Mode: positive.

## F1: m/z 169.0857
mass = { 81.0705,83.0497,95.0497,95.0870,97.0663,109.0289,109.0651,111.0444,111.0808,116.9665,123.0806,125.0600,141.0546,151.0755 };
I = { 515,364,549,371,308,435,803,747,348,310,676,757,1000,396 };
Formula candidates: C9H13O3+ (67% of fragment height). Top candidate: [M+H]+ of C9H12O3. If C9H13O3+: main product ions: 151.0755 C9H11O2+, 141.0546 C7H9O3+, 125.0600 C7H9O2+, 111.0808 C7H11O+, 111.0444 C6H7O2+, 109.0651 C7H9O+, 109.0289 C6H5O2+, 95.0497 C6H7O+, 83.0497 C5H7O+, 81.0705 C6H9+. Losses from the precursor: H2O to 151.0755, C2H4 to 141.0546, C2H4O2 to 109.0651. Elutes at 0.6 min.

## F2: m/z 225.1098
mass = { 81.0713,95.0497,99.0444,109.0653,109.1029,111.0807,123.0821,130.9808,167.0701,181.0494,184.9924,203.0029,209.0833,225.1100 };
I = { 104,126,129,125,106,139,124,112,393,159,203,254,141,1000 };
Best ion formula, uncertain: C10H18NaO4+. A better scan would help confirm this. Elutes at 0.6 min.

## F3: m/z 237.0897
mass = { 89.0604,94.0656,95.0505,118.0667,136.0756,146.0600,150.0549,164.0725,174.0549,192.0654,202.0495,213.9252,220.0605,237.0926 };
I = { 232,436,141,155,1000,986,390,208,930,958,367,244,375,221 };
Reads as calcium adduct ion (CaC7H19NO5+). Confidence 0.56. Elutes at 0.7 min.

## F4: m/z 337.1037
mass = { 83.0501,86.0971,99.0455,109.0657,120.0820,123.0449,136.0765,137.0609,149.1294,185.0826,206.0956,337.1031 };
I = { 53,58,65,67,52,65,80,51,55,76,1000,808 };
Composition C18H18NaO5+; not identified further. Another ion of the same compound would help confirm this. Elutes at 0.7 min.

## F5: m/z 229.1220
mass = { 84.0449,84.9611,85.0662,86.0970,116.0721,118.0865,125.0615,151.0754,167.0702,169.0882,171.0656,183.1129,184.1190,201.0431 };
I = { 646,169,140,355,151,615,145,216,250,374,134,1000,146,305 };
Losses from the precursor: C6H6 to 151.0754. Small ions: 86.0970 C5H12N+. Commonly read as 86.0970 (leucine or isoleucine immonium), though other structures fit. Elutes at 0.7 min.

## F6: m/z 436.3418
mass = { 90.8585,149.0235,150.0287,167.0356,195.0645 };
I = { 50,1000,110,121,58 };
Ion C26H46NO4+, likely [M+NH4]+ of C26H42O4; structure open. Likely class: Benzene and substituted derivatives. Confidence 0.84. Elutes at 1.0 min.
Fragment ions: 149.0235: C8H5O3+ | 195.0645: C10H11O4+
Ranked candidates for C26H42O4 [M+NH4]+: 0.10 Dinonyl phthalate, CCCCCCCCCOC(=O)c1ccccc1C(=O)OCCCCCCCCC | 0.03 dinonan-2-yl benzene-1,3-dicarboxylate, CCCCCCCC(C)OC(=O)c1cccc(C(=O)OC(C)CCCCCCC)c1 | 0.03 Di(2,6-dimethyl-4-heptyl) phthalate, CC(C)CC(CC(C)C)OC(=O)c1ccccc1C(=O)OC(CC(C)C)CC(C)C | 0.84 something else

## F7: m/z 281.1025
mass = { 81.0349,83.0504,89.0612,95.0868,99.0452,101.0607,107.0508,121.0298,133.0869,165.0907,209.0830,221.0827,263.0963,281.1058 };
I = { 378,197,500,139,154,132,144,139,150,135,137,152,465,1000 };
Losses from the precursor: C2H4O2 to 221.0827. Elutes at 1.0 min.

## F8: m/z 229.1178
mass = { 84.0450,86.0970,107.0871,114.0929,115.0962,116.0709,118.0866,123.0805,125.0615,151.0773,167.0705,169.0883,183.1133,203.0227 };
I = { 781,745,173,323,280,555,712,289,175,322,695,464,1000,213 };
[M+H]+ of C10H16N2O4; probably Pyroglutamylvaline, CC(C)C(NC(=O)C1CCC(=O)N1)C(=O)O or a near isomer. Likely class: Carboxylic acids and derivatives. Confidence 0.75. Elutes at 1.1 min.
Fragment ions: 84.0450: C4H6NO+ | 86.0970: C5H12N+ | 116.0709: C5H10NO2+ | 118.0866: C5H12NO2+ | 167.0705: C9H11O3+ | 183.1133: C9H15N2O2+
Ranked candidates for C10H16N2O4 [M+H]+: 0.43 Pyroglutamylvaline, CC(C)C(NC(=O)C1CCC(=O)N1)C(=O)O | 0.57 something else

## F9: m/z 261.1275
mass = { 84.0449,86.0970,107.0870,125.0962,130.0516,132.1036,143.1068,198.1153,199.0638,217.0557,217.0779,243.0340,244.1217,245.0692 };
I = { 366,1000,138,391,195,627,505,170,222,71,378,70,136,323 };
Small ions: 143.1068 C8H15O2+, 86.0970 C5H12N+, 84.0449 C4H6NO+. Commonly read as 86.0970 (leucine or isoleucine immonium), 84.0449 (glutamate or glutamine fragment), though other structures fit. Elutes at 1.2 min.

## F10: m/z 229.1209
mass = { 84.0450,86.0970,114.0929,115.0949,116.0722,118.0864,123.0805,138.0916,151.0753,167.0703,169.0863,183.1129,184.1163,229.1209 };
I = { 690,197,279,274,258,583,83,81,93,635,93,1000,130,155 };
Small ions: 86.0970 C5H12N+. Commonly read as 86.0970 (leucine or isoleucine immonium), though other structures fit. Elutes at 1.3 min.

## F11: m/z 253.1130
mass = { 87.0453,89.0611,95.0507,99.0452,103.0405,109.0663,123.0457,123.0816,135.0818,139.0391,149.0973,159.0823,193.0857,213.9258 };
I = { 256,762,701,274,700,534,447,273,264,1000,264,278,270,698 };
No confident match or formula. Elutes at 1.4 min.

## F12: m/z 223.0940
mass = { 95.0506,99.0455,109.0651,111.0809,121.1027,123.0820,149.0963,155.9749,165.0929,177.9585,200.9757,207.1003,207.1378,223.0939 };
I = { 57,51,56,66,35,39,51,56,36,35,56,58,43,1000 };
Composition C10H16NaO4+; not identified further. A better scan would help confirm this. Elutes at 1.4 min.

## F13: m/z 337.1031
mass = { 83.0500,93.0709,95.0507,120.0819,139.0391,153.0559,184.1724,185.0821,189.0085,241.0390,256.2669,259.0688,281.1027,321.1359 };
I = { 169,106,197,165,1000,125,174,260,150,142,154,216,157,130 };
Small ions: 139.0391 C7H7O3+, 83.0500 C5H7O+. Elutes at 1.5 min.

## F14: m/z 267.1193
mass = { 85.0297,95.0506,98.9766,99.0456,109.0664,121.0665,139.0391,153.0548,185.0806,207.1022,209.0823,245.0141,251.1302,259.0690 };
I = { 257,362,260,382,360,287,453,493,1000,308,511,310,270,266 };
No annotation. Elutes at 1.5 min.

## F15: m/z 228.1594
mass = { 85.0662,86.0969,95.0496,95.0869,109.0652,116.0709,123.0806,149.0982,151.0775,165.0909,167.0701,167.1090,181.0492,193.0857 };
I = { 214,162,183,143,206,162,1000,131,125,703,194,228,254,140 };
Composition C12H22NO3+; not identified further. A better scan would help confirm this. Elutes at 1.6 min.

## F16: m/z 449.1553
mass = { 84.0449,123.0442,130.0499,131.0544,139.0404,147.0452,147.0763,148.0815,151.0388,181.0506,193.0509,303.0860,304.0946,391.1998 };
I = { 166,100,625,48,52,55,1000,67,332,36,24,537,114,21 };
Ion C21H25N2O9+, likely [M+H]+ of C21H24N2O9; structure open. Confidence 0.88. Elutes at 1.6 min.
Fragment ions: 84.0449: C4H6NO+ | 123.0442: C7H7O2+ | 130.0499: C5H8NO3+ | 147.0452: C9H7O2+ | 147.0763: C5H11N2O3+ | 151.0388: C8H7O3+ | 303.0860: C16H15O6+ | 304.0946: C16H16O6+•
Ranked candidates for C21H24N2O9 [M+H]+: 0.15 NC(=O)CCC(NCc1c(O)cc(O)c2c1OC(c1ccc(O)c(O)c1)C(O)C2)C(=O)O (in silico) | 0.85 something else

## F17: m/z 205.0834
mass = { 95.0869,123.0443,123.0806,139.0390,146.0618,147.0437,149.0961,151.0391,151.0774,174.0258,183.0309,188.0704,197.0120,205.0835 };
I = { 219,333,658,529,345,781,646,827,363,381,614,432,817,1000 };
Small ions: 139.0390 C7H7O3+, 123.0443 C7H7O2+. Elutes at 1.6 min.

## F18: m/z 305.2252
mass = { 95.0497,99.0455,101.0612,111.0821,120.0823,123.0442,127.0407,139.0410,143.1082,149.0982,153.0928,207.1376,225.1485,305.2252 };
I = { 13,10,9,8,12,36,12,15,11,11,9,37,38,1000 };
Small ions: 95.0497 C6H7O+. Elutes at 1.6 min.

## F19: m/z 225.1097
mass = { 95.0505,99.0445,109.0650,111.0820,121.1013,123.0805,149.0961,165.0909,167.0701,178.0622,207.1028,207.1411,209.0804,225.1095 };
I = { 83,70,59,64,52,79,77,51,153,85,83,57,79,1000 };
Best ion formula, uncertain: C10H18NaO4+. A better scan would help confirm this. Elutes at 1.6 min.

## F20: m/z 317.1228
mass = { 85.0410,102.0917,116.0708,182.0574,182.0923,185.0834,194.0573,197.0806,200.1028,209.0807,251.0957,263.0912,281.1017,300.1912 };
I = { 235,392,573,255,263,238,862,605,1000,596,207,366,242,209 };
Composition C14H21O8+; not identified further. A better scan would help confirm this. Elutes at 1.7 min.

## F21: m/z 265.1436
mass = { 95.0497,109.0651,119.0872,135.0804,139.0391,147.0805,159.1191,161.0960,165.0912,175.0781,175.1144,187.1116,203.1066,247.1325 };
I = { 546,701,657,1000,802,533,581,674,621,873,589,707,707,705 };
Losses from the precursor: H2O to 247.1325. Small ions: 139.0391 C7H7O3+, 109.0651 C7H9O+, 95.0497 C6H7O+. Elutes at 1.7 min.

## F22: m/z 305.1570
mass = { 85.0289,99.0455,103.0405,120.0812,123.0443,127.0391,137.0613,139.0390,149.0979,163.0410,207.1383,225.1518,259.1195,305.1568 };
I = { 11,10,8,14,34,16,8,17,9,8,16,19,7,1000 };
Small ions: 123.0443 C7H7O2+, 120.0812 C8H10N+, 85.0289 C4H5O2+. Commonly read as 120.0812 (phenylalanine immonium), though other structures fit. Elutes at 1.7 min.

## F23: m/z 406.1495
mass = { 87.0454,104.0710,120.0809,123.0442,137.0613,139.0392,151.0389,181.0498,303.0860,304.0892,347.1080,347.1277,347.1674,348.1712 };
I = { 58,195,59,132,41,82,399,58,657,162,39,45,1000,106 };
Ion C20H24NO8+, likely [M+H]+ of C20H23NO8; structure open. Confidence 0.75. Elutes at 1.8 min.
Fragment ions: 104.0710: C4H10NO2+ | 120.0809: C8H10N+ | 123.0442: C7H7O2+ | 139.0392: C7H7O3+ | 151.0389: C8H7O3+ | 181.0498: C9H9O4+ | 303.0860: C16H15O6+
Ranked candidates for C20H23NO8 [M+H]+: 0.14 O=C(O)CCCNCc1c(O)cc(O)c2c1OC(c1ccc(O)c(O)c1)C(O)C2 (in silico) | 0.86 something else

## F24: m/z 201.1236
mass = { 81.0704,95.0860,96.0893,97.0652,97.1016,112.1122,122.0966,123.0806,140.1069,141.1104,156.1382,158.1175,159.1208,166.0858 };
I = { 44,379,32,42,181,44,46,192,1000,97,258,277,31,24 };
Composition C9H17N2O3+; not identified further. A better scan would help confirm this. Confidence 0.93. Elutes at 1.9 min.
Fragment ions: 81.0704: C6H9+ | 95.0860: C7H11+ | 97.0652: C6H9O+ | 97.1016: C7H13+ | 112.1122: C7H14N+ | 122.0966: C8H12N+ | 140.1069: C8H14NO+ | 158.1175: C8H16NO2+

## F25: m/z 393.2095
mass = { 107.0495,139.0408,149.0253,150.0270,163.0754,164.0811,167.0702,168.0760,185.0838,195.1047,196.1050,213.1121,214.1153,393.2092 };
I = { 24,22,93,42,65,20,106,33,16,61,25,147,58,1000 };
Composition C16H34NaO9+; not identified further. Another ion of the same compound would help confirm this. Elutes at 1.9 min.

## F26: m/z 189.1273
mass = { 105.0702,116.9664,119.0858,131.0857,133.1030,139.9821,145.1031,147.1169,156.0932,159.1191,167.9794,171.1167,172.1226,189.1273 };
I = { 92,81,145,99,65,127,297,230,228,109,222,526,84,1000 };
Composition C13H17O+; not identified further. A better scan would help confirm this. Confidence 0.98. Elutes at 1.9 min.
Fragment ions: 105.0702: C8H9+ | 119.0858: C9H11+ | 131.0857: C10H11+ | 147.1169: C11H15+ | 156.0932: C12H12+• | 171.1167: C13H15+ | 189.1273: C13H17O+ (precursor)

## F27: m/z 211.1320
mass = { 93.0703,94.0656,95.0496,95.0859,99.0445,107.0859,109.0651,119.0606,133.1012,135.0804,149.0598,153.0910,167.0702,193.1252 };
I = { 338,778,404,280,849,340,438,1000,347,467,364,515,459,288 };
Best ion formula, uncertain: C12H19O3+. Confidence 0.82. Elutes at 2.1 min.
Fragment ions: 93.0703: C7H9+ | 95.0496: C6H7O+ | 95.0859: C7H11+ | 99.0445: C5H7O2+ | 107.0859: C8H11+ | 109.0651: C7H9O+ | 133.1012: C10H13+ | 149.0598: C9H9O2+ | 153.0910: C9H13O2+ | 167.0702: C9H11O3+

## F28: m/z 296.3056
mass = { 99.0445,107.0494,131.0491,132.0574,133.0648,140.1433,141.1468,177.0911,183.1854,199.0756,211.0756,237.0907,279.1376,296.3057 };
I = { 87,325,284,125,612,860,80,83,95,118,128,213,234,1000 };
Small ions: 140.1433 C9H18N+. Elutes at 2.3 min.

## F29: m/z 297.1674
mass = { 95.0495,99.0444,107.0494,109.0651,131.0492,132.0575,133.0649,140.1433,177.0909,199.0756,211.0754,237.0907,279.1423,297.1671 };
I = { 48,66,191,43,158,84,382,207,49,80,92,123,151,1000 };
Best ion formula, uncertain: C14H26NaO5+. The call may need more than this one scan. Confidence 0.58. Elutes at 2.3 min.
Fragment ions: 95.0495: C6H7O+ | 99.0444: C5H7O2+ | 107.0494: C7H7O+ | 109.0651: C7H9O+ | 131.0492: C9H7O+ | 132.0575: C9H8O+• | 133.0649: C9H9O+ | 177.0909: C11H13O2+ | 297.1671: C14H26NaO5+ (precursor)

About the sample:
Source given for the study: Bike
Instrument: Q Exactive
Study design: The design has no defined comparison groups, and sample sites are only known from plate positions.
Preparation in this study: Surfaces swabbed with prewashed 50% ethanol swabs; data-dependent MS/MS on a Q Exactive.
Setting: bike and helmet surfaces
Material: swab of bike, helmet or lock surface
Extract: 50% ethanol swab
Dataset: Wide MS Course Human Habitat Group 1
